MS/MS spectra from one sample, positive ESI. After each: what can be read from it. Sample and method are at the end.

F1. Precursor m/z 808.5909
[125.1307,8] [C9H17+] / [146.9821,86] [C4H4O4P+] / [147.0901,7] / [148.1263,7] /
[158.9628,13] / [161.0669,7] / [164.0122,7] / [184.0713,59] [C5H15NO4P+] /
[184.1065,7] / [226.9499,15] / [337.2737,8] [C21H37O3+] / [338.2769,14] [C17H41NO3P+] /
[362.2784,7] [C19H41NO3P+] / [362.9266,16] / [409.3810,7] [C30H49+] / [410.1496,7] /
[423.2990,7] / [464.4504,11] / [465.2413,10] / [467.4717,7] /
[473.9072,7] / [524.3047,15] / [526.3318,11] / [603.5365,12] [C39H71O4+] /
[625.5155,35] / [626.5193,15] / [627.4857,8] / [634.8842,8] /
[702.8610,8] / [714.5754,8] / [744.5172,7] / [749.5070,77] [C43H74O8P+] /
[750.5142,24] / [763.5757,7] / [804.3709,8] / [808.5819,100] [precursor]
Identity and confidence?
Tentatively the lipid PC O-38:6;O (C46H82NO8P, [M+H]+). Estimated probability 0.58. RT = 47.3 min

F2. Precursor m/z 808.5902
[91.0571,7] / [144.1106,8] / [146.8491,9] / [146.9816,44] /
[150.1297,7] / [184.0727,70] [C5H15NO4P+] / [185.0871,9] / [226.9495,26] /
[263.2366,7] [C18H31O+] / [284.9026,7] / [294.9384,10] / [337.2693,9] [C21H37O3+] /
[340.2870,7] / [360.3173,7] / [362.9220,10] / [398.2230,7] /
[430.9130,20] / [465.2345,11] / [468.0610,7] / [489.0581,7] /
[498.9015,16] / [511.3833,7] / [524.3101,7] [C28H47NO6P+] / [566.8809,10] /
[603.5268,9] / [625.5147,34] / [626.5142,25] / [627.5511,7] /
[643.1559,7] / [697.4758,7] [C39H70O8P+] / [740.5356,16] / [744.5035,11] /
[749.5083,48] [C43H74O8P+] / [750.5085,33] [C42H73NO8P+] / [751.5272,15] [C43H76O8P+] / [808.5815,100] [precursor]
What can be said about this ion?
Tentatively the lipid PC 38:5 (C46H82NO8P, [M+H]+). Estimated probability 0.65. RT = 47.4 min

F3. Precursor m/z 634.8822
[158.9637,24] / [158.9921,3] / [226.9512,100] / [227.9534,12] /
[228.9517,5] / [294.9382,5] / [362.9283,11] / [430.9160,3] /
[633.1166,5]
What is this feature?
Reads as inorganic or metal-containing ion. Estimated probability 0.80. RT = 47.4 min

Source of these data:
Organism: Homo sapiens
Instrument: maXis
Material: sputum
Clinical group: cystic fibrosis
Method: maXis instrument, HPLC
Title: CF sputum HPLC CF v non-CF maxis
